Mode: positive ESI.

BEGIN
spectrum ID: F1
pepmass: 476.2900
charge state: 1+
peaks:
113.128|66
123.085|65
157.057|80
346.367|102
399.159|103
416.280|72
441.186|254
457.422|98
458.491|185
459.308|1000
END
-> Ion formula probably C29H38N3O3+. This scan alone may not settle the call. Much of the strong signal is not assigned to this ion. Eluted at 3.2 min.

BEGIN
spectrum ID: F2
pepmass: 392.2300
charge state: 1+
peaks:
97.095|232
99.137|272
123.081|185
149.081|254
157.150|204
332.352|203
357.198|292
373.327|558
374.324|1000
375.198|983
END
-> No confident formula. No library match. Eluted at 7.2 min.

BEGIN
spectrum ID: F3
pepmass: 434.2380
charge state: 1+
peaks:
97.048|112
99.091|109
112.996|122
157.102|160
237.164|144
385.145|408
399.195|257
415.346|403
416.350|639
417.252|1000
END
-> Ion formula probably C20H36NO9+. This scan alone may not settle the call. Much of the strong signal is not assigned to this ion. Eluted at 10.3 min.

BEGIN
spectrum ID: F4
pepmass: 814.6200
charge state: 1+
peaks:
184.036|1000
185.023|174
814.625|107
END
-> Ion formula probably C46H87NO8P+. What was isolated is the M+2 isotope of that ion. Estimated probability 0.52. Eluted at 21.9 min.

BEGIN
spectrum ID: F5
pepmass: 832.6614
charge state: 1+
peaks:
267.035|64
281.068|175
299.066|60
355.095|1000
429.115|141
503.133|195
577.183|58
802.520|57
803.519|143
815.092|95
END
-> Ion formula probably C48H91NNaO8+. Another ion of the same compound would help confirm this. Eluted at 23.6 min.

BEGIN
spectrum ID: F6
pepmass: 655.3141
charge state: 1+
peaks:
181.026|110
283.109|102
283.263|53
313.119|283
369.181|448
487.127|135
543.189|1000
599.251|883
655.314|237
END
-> Precursor loses C4H8 to 599.251. Ranked ion formulas (unconfirmed): C33H53O9P2+, score 0.16. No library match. Eluted at 24.9 min.

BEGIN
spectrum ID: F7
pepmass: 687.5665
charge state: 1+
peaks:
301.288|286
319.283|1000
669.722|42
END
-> Ion formula probably C45H76NaO3+. This scan alone may not settle the call. Eluted at 25.5 min.

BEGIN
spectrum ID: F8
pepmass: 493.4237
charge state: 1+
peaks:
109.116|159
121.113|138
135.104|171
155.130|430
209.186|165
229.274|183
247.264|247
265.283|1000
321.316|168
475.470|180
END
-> Composition C31H57O4+; not identified further. This scan alone may not settle the call. Eluted at 26.7 min.

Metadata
Organism or sample type: Homo sapiens
MS platform: LTQ Velos ETD
Preparation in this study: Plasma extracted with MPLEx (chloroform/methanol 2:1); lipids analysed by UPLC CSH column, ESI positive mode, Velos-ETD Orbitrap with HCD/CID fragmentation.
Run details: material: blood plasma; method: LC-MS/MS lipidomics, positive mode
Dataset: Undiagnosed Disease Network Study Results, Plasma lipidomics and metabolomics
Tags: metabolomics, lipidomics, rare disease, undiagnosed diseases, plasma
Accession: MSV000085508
